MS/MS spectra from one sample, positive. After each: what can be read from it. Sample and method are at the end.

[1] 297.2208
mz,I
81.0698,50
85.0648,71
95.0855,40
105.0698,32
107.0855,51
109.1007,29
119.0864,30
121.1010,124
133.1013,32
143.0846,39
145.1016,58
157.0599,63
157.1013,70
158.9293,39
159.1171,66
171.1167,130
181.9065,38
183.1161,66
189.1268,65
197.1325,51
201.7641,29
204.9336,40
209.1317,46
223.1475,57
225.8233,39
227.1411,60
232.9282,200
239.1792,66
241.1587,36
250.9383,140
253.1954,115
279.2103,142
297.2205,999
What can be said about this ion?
Ion formula probably C21H29O+. Class: Steroids and steroid derivatives. Retention 289 s.
Peak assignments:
- 297.2205 precursor
- 279.2103 C21H27+ (loss of H2O)
- 253.1954 C19H25+ (loss of C2H4O)
- 241.1587 C17H21O+ (loss of C4H8)
- 239.1792 C18H23+ (loss of C3H6O)
- 223.1475 C17H19+ (loss of C4H10O)
- 209.1317 C16H17+ (loss of C5H12O)
- 197.1325 C15H17+ (loss of C6H12O)
- 189.1268 C13H17O+ (loss of C8H12)
- 183.1161 C14H15+ (loss of C7H14O)
- 171.1167 C13H15+ (loss of C8H14O)
- 159.1171 C12H15+ (loss of C9H14O)
- 157.1013 C12H13+ (loss of C9H16O)
- 145.1016 C11H13+ (loss of C10H16O)
- 143.0846 C11H11+ (loss of C10H18O)
- 133.1013 C10H13+ (loss of C11H16O)
- 121.1010 C9H13+ (loss of C12H16O)
- 119.0864 C9H11+ (loss of C12H18O)
- 109.1007 C8H13+ (loss of C13H16O)
- 107.0855 C8H11+ (loss of C13H18O)
- 105.0698 C8H9+ (loss of C13H20O)
- 95.0855 C7H11+
- 85.0648 C5H9O+
- 81.0698 C6H9+
Ranked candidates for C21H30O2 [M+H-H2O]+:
- 7-Dehydropregnenolone, CC(=O)C1CCC2C3=CC=C4CC(O)CCC4(C)C3CCC12C, p=0.08
- CC(=O)C1CCC2C3=CC=C4CCCC(O)C4(C)C3CCC12C, p=0.03
- something else, p=0.89

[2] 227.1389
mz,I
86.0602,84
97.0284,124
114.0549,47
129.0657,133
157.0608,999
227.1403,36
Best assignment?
[M+H]+ of C11H18N2O3, probably pentobarbital, CCCC(C)C1(CC)C(=O)NC(=O)NC1=O. Class: Azolidines. Retention 291 s.
Peak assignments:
- 227.1403 precursor
- 157.0608 C6H9N2O3+ (loss of C5H10)
- 129.0657 C5H9N2O2+ (loss of C6H10O)
- 114.0549 C5H8NO2+ (loss of C6H11NO)
- 97.0284 C5H5O2+ (loss of C6H14N2O)
- 86.0602 C4H8NO+ (loss of C7H11NO2)
Ranked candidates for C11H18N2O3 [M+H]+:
- pentobarbital, CCCC(C)C1(CC)C(=O)NC(=O)NC1=O, p=0.74
- something else, p=0.26

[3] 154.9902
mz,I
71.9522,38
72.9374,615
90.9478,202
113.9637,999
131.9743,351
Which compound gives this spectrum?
Likely inorganic or metal-containing ion. Retention 335 s.

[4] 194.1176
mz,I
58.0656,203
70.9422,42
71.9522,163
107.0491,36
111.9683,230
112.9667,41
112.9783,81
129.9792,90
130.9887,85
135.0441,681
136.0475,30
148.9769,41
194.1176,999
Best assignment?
Likely formula C11H16NO2 ([M]+, ion C11H16NO2+). Retention 302 s.
Peak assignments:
- 194.1176 precursor
- 135.0441 C8H7O2+ (loss of C3H9N)
- 107.0491 C7H7O+ (loss of C4H9NO)
- 58.0656 C3H8N+ (loss of C8H8O2)
Ranked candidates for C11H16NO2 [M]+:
- (4-carboxyphenyl)methyl-trimethylazanium, C[N+](C)(C)Cc1ccc(C(=O)O)cc1, p=0.48
- (3-carboxyphenyl)methyl-trimethylazanium, C[N+](C)(C)Cc1cccc(C(=O)O)c1, p=0.03
- something else, p=0.49

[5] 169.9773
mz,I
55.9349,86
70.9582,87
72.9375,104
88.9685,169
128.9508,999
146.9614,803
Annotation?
Likely inorganic or metal-containing ion. Retention 282 s.

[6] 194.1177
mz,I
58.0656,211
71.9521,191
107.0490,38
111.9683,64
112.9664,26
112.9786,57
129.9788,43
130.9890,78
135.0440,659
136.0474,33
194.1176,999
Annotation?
Likely formula C11H16NO2 ([M]+, ion C11H16NO2+). Retention 269 s.
Peak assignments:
- 194.1176 precursor
- 135.0440 C8H7O2+ (loss of C3H9N)
- 107.0490 C7H7O+ (loss of C4H9NO)
- 58.0656 C3H8N+ (loss of C8H8O2)
Ranked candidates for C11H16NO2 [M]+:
- (4-carboxyphenyl)methyl-trimethylazanium, C[N+](C)(C)Cc1ccc(C(=O)O)cc1, p=0.48
- (3-carboxyphenyl)methyl-trimethylazanium, C[N+](C)(C)Cc1cccc(C(=O)O)c1, p=0.03
- something else, p=0.49

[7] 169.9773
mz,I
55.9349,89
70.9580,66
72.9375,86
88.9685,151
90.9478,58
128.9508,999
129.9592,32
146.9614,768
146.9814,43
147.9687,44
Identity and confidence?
Likely inorganic or metal-containing ion. Retention 330 s.

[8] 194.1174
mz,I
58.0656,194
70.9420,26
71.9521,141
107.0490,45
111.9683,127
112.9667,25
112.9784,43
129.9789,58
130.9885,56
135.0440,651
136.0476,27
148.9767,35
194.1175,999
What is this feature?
Likely formula C11H16NO2 ([M]+, ion C11H16NO2+). Retention 291 s.
Peak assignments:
- 194.1175 precursor
- 135.0440 C8H7O2+ (loss of C3H9N)
- 107.0490 C7H7O+ (loss of C4H9NO)
- 58.0656 C3H8N+ (loss of C8H8O2)
Ranked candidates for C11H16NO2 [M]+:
- (4-carboxyphenyl)methyl-trimethylazanium, C[N+](C)(C)Cc1ccc(C(=O)O)cc1, p=0.48
- (3-carboxyphenyl)methyl-trimethylazanium, C[N+](C)(C)Cc1cccc(C(=O)O)c1, p=0.03
- something else, p=0.49

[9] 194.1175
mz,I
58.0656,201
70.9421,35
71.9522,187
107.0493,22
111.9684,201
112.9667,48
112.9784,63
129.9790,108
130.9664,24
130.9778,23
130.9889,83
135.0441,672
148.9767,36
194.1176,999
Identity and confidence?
Likely formula C11H16NO2 ([M]+, ion C11H16NO2+). Retention 323 s.
Peak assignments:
- 194.1176 precursor
- 135.0441 C8H7O2+ (loss of C3H9N)
- 58.0656 C3H8N+ (loss of C8H8O2)
Ranked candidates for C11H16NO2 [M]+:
- (4-carboxyphenyl)methyl-trimethylazanium, C[N+](C)(C)Cc1ccc(C(=O)O)cc1, p=0.48
- (3-carboxyphenyl)methyl-trimethylazanium, C[N+](C)(C)Cc1cccc(C(=O)O)c1, p=0.03
- something else, p=0.49

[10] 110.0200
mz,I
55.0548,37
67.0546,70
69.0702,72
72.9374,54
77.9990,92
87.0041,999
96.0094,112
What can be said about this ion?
Reads as magnesium adduct ion (MgC2H4N3O+). A better scan would help confirm this. Retention 299 s.

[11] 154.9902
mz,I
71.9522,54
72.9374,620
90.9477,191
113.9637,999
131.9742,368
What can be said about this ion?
Likely inorganic or metal-containing ion. Retention 270 s.

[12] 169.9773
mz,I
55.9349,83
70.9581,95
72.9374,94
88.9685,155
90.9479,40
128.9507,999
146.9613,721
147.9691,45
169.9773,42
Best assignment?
Likely inorganic or metal-containing ion. Retention 312 s.

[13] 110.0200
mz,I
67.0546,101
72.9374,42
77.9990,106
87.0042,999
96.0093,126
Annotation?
Reads as magnesium adduct ion (MgC2H4N3O+). A better scan would help confirm this. Retention 313 s.

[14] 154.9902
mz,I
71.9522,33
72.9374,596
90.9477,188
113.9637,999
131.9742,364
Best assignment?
Likely inorganic or metal-containing ion. Retention 314 s.

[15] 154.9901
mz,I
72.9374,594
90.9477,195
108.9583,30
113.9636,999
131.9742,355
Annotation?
Likely inorganic or metal-containing ion. Retention 292 s.

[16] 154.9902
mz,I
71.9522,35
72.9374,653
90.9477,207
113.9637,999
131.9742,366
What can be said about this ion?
Likely inorganic or metal-containing ion. Retention 281 s.

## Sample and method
Species: Rattus
Mass spectrometer: Q Exactive
Study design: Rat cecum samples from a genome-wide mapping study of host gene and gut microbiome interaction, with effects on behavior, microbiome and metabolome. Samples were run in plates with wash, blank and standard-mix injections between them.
Preparation in this study: Cecum samples analysed by C18 reversed-phase UHPLC on a Thermo Q Exactive, positive polarity LC-MS/MS, 5 uL injection.
Sample: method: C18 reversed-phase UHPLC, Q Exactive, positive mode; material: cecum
Title: SEED - Rat Cecum
